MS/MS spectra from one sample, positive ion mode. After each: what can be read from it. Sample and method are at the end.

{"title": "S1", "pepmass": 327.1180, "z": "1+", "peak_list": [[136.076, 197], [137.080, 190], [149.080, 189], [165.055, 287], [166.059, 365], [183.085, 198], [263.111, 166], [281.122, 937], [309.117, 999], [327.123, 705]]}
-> Fragments with one fitting formula: 136.076 C8H10NO+. RT = 4.1 min

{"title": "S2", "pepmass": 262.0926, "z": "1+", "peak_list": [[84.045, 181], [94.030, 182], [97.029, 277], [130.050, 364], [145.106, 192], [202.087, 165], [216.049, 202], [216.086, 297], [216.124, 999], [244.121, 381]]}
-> Tentative composition C10H16NO7+. RT = 4.1 min

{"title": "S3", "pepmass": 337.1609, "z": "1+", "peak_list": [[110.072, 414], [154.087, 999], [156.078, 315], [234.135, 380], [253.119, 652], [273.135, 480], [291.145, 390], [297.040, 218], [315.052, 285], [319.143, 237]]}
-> C13H25N2O8+; most likely C13H24N2O8 as [M+H]+. No structure assigned. RT = 4.1 min

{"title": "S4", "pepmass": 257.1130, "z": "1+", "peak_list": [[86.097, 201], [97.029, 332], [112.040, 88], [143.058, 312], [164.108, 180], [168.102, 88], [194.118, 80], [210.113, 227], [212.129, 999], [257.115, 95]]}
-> Fragments with one fitting formula: 112.040 C5H6NO2+, 97.029 C5H5O2+, 86.097 C5H12N+. RT = 4.1 min

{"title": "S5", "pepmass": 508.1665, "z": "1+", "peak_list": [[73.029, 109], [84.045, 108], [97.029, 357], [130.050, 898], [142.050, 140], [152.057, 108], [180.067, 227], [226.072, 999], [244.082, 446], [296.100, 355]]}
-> Tentative composition C20H30NO14+. RT = 4.1 min.
Annotated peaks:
m/z 244.082 C10H14NO6+
m/z 226.072 C10H12NO5+
m/z 180.067 C9H10NO3+
m/z 142.050 C6H8NO3+
m/z 130.050 C5H8NO3+
m/z 97.029 C5H5O2+
m/z 84.045 C4H6NO+
m/z 73.029 C3H5O2+

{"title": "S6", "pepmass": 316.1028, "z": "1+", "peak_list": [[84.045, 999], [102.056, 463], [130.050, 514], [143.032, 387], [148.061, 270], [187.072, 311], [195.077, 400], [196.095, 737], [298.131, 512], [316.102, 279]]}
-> Tentative composition C13H18NO8+. Another ion of the same compound would help confirm this. RT = 4.1 min

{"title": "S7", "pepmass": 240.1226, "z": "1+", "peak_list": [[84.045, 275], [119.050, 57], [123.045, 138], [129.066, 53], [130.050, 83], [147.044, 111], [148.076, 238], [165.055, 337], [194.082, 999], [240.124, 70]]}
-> Tentatively 3-(4-hydroxyphenyl)-2-(2-hydroxypropylamino)propanoic acid, CC(O)CNC(Cc1ccc(O)cc1)C(=O)O or a related isomer (C12H17NO4, [M+H]+). Likely class: Carboxylic acids and derivatives. RT = 4.1 min.
Annotated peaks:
m/z 240.124 C12H18NO4+ precursor
m/z 194.082 C10H12NO3+ (loss of C2H6O)
m/z 165.055 C9H9O3+ (loss of C3H9NO)
m/z 148.076 C9H10NO+ (loss of C3H8O3)
m/z 147.044 C9H7O2+ (loss of C3H11NO2)
m/z 130.050 C5H8NO3+
m/z 123.045 C7H7O2+
m/z 119.050 C8H7O+
m/z 84.045 C4H6NO+
Possible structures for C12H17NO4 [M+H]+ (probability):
26% 3-(4-hydroxyphenyl)-2-(2-hydroxypropylamino)propanoic acid, CC(O)CNC(Cc1ccc(O)cc1)C(=O)O
21% CC(CO)NC(Cc1ccc(O)cc1)C(=O)O
6% 3-(4-hydroxyphenyl)-2-(3-hydroxypropylamino)propanoic acid, O=C(O)C(Cc1ccc(O)cc1)NCCCO
47% other

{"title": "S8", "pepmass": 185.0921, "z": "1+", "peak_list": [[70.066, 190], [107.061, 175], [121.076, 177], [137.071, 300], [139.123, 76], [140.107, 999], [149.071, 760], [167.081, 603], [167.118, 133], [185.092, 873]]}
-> C8H13N2O3+; most likely C8H12N2O3 as [M+H]+. No structure assigned. RT = 4.1 min

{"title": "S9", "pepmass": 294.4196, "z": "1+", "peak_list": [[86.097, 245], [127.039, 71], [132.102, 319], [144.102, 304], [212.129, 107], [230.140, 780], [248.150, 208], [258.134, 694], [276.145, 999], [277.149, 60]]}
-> Fragments with one fitting formula: 86.097 C5H12N+. RT = 4.1 min

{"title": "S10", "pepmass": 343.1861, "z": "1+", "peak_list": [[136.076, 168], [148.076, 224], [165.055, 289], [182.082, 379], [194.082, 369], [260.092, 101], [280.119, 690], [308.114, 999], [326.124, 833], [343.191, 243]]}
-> Fragments with one fitting formula: 136.076 C8H10NO+. RT = 4.1 min

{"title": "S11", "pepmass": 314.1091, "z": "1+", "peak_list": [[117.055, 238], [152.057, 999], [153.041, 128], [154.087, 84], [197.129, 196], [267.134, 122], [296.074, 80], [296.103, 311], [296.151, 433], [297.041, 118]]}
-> Losses from the precursor: C6H10O5 to 152.057. Fragments with one fitting formula: 117.055 C5H9O3+. RT = 4.1 min

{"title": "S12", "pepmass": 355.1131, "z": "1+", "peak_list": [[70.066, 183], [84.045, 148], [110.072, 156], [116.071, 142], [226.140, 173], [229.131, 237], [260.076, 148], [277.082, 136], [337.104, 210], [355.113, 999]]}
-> Losses from the precursor: H2O to 337.104. Fragments with one fitting formula: 116.071 C5H10NO2+, 110.072 C5H8N3+, 84.045 C4H6NO+, 70.066 C4H8N+. RT = 4.1 min

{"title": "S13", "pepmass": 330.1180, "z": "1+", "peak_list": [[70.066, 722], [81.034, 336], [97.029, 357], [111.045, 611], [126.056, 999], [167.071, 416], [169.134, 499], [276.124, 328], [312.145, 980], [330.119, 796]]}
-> Fragments with one fitting formula: 126.056 C6H8NO2+, 111.045 C6H7O2+, 97.029 C5H5O2+, 81.034 C5H5O+, 70.066 C4H8N+. RT = 4.1 min

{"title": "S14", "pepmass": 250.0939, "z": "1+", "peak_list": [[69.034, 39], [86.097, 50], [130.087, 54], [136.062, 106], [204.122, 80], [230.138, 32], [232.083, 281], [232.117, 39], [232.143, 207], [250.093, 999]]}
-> Fragments with one fitting formula: 136.062 C5H6N5+, 130.087 C6H12NO2+, 86.097 C5H12N+, 69.034 C4H5O+. RT = 4.1 min

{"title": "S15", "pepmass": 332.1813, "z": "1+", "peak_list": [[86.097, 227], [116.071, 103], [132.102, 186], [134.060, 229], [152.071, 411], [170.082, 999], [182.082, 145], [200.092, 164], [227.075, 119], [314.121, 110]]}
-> Tentative composition C14H26N3O6+. Another ion of the same compound would help confirm this. RT = 4.1 min.
Annotated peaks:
m/z 200.092 C9H14NO4+
m/z 182.082 C9H12NO3+
m/z 170.082 C8H12NO3+
m/z 152.071 C8H10NO2+
m/z 134.060 C8H8NO+
m/z 132.102 C6H14NO2+
m/z 116.071 C5H10NO2+
m/z 86.097 C5H12N+

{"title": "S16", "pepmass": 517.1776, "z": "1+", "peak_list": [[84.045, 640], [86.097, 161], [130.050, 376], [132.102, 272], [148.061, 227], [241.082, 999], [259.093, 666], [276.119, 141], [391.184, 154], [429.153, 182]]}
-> Tentative composition C20H29N4O12+. RT = 4.1 min.
Annotated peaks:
m/z 429.153 C18H25N2O10+ (loss of C2H4N2O2)
m/z 259.093 C10H15N2O6+
m/z 241.082 C10H13N2O5+
m/z 148.061 C5H10NO4+
m/z 132.102 C6H14NO2+
m/z 130.050 C5H8NO3+
m/z 86.097 C5H12N+
m/z 84.045 C4H6NO+

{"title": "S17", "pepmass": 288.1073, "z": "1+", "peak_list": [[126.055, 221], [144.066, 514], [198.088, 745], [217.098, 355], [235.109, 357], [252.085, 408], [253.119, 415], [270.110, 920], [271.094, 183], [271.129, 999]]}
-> The ion is C12H18NO7+. Another ion of the same compound would help confirm this. RT = 4.1 min

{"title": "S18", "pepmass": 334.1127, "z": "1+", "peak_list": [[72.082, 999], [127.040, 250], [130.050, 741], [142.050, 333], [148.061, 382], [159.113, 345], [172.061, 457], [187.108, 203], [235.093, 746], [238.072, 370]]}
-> Tentative composition C13H20NO9+. RT = 4.1 min.
Annotated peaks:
m/z 238.072 C11H12NO5+ (loss of C2H8O4)
m/z 172.061 C7H10NO4+
m/z 148.061 C5H10NO4+
m/z 142.050 C6H8NO3+
m/z 130.050 C5H8NO3+
m/z 127.040 C6H7O3+
m/z 72.082 C4H10N+

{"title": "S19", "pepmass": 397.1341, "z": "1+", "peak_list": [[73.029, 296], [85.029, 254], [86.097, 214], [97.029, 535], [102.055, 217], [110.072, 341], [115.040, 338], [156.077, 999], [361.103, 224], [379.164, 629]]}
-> Losses from the precursor: C12H20O10 to 73.029. Fragments with one fitting formula: 156.077 C6H10N3O2+, 115.040 C5H7O3+, 110.072 C5H8N3+, 102.055 C4H8NO2+, 97.029 C5H5O2+, 86.097 C5H12N+, 85.029 C4H5O2+, 73.029 C3H5O2+. RT = 4.1 min

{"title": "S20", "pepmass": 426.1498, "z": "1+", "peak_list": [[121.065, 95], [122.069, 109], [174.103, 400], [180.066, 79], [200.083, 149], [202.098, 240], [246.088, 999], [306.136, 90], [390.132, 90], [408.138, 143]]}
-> Candidate ion formulas, none certain: C18H24N3O9+ (91% of fragment height). Losses from the precursor: C6H12O6 to 246.088. Fragments with one fitting formula: 174.103 C10H12N3+, 121.065 C8H9O+. RT = 4.2 min

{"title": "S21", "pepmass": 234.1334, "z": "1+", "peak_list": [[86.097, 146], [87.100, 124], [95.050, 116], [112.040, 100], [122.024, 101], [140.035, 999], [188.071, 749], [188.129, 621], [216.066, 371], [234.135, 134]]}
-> The ion is C10H20NO5+. Much of the strong signal is not assigned to this ion. RT = 4.2 min

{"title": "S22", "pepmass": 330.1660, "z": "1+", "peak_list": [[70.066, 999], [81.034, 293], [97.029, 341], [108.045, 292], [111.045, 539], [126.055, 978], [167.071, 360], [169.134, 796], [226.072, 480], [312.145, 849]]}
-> Fragments with one fitting formula: 169.134 C9H17N2O+, 126.055 C6H8NO2+, 111.045 C6H7O2+, 108.045 C6H6NO+, 97.029 C5H5O2+, 81.034 C5H5O+, 70.066 C4H8N+. RT = 4.2 min

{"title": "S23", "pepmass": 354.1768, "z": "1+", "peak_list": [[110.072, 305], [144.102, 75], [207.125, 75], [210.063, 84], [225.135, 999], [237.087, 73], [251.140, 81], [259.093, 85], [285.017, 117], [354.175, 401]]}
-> Tentative composition C15H24N5O5+. This scan alone may not settle the call. RT = 4.2 min.
Annotated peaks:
m/z 354.175 C15H24N5O5+ precursor
m/z 251.140 C13H19N2O3+
m/z 225.135 C10H17N4O2+
m/z 210.063 C7H8N5O3+
m/z 207.125 C10H15N4O+
m/z 144.102 C7H14NO2+
m/z 110.072 C5H8N3+

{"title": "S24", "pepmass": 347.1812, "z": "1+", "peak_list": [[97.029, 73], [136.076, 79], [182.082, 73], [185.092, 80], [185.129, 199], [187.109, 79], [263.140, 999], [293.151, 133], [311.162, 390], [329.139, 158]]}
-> Candidate ion formulas, none certain: C15H27N2O7+ (79% of fragment height). Losses from the precursor: 2 H2O to 311.162, 3 H2O to 293.151, C6H10O5 to 185.129. Fragments with one fitting formula: 136.076 C8H10NO+, 97.029 C5H5O2+. RT = 4.2 min

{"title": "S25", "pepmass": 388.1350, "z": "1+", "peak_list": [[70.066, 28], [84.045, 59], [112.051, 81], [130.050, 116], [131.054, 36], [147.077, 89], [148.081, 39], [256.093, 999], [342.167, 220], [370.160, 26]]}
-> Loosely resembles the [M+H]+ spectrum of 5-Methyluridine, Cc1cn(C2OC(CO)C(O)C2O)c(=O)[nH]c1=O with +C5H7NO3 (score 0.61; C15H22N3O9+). Candidate ion formulas, none certain: C15H22N3O9+ (70% of fragment height). Losses from the precursor: C5H8O4 to 256.093. Fragments with one fitting formula: 147.077 C5H11N2O3+, 130.050 C5H8NO3+, 112.051 C4H6N3O+, 84.045 C4H6NO+. RT = 4.2 min

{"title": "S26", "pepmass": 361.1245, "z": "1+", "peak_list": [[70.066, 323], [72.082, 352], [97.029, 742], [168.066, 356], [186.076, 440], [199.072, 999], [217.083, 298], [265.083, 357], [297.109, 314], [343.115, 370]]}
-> C14H21N2O9+; most likely C14H20N2O9 as [M+H]+. No structure assigned. RT = 4.2 min.
Annotated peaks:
m/z 343.115 C14H19N2O8+ (loss of H2O)
m/z 297.109 C13H17N2O6+ (loss of CH2O2 + H2O)
m/z 265.083 C12H13N2O5+ (loss of C2H8O4)
m/z 217.083 C8H13N2O5+
m/z 199.072 C8H11N2O4+
m/z 186.076 C8H12NO4+
m/z 168.066 C8H10NO3+
m/z 97.029 C5H5O2+
m/z 72.082 C4H10N+
m/z 70.066 C4H8N+

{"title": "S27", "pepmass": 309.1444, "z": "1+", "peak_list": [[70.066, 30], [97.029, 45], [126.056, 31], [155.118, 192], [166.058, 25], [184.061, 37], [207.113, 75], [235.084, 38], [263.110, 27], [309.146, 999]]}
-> Candidate ion formulas, none certain: C15H21N2O5+ (71% of fragment height). If right, neutral C15H20N2O5, [M+H]+. If C15H21N2O5+: main product ions: 207.113 C11H15N2O2+, 184.061 C8H10NO4+, 155.118 C8H15N2O+, 126.056 C6H8NO2+, 97.029 C5H5O2+, 70.066 C4H8N+. RT = 4.2 min

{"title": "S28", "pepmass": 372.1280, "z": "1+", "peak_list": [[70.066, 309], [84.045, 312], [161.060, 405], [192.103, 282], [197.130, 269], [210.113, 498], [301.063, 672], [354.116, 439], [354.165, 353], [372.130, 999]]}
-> Tentative composition C16H22NO9+. This scan alone may not settle the call. RT = 4.2 min

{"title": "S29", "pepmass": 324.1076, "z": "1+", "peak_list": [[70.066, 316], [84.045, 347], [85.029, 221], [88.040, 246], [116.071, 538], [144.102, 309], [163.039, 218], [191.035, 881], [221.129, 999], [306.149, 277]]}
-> Tentative composition C15H18NO7+. This spectrum alone may not be enough to confirm it. RT = 4.2 min.
Annotated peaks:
m/z 191.035 C10H7O4+
m/z 163.039 C9H7O3+
m/z 144.102 C7H14NO2+
m/z 116.071 C5H10NO2+
m/z 88.040 C3H6NO2+
m/z 85.029 C4H5O2+
m/z 84.045 C4H6NO+
m/z 70.066 C4H8N+

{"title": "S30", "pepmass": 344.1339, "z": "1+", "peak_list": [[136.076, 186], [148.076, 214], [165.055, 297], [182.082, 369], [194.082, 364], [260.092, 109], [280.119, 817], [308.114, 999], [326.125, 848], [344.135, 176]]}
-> [M+H]+ of C15H21NO8; probably N-Fructosyl tyrosine, O=C(O)C(Cc1ccc(O)cc1)NCC1(O)OC(CO)C(O)C1O or a near isomer. Likely class: Carboxylic acids and derivatives. RT = 4.2 min.
Annotated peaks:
m/z 344.135 C15H22NO8+ precursor
m/z 326.125 C15H20NO7+ (loss of H2O)
m/z 308.114 C15H18NO6+ (loss of 2 H2O)
m/z 280.119 C14H18NO5+ (loss of CH2O2 + H2O)
m/z 260.092 C14H14NO4+ (loss of CH8O4)
m/z 194.082 C10H12NO3+
m/z 182.082 C9H12NO3+
m/z 165.055 C9H9O3+
m/z 148.076 C9H10NO+
m/z 136.076 C8H10NO+
Possible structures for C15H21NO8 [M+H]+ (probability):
18% N-(1-deoxy-fructopyranos-1-yl)-tyrosine betaine, O=C(O)C(Cc1ccc(O)cc1)NCC1(O)OCC(O)C(O)C1O
17% N-Fructosyl tyrosine, O=C(O)C(Cc1ccc(O)cc1)NCC1(O)OC(CO)C(O)C1O
3% O=C(O)C(Cc1ccc(O)cc1)NCC(=O)C(O)C(O)C(O)CO
62% other

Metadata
Source given for the study: cereal vinegar sediment (food)
Acquired on: Q Exactive HF-X
Preparation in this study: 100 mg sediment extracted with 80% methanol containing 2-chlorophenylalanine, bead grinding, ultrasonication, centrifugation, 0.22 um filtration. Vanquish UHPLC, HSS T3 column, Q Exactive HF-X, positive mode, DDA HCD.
Method: positive mode, HSS T3, Q Exactive HF-X
Extract: 80% methanol
Material: cereal vinegar sediment
Study: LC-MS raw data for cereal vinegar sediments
Tags: cereal vinegar sediment, LC-MS
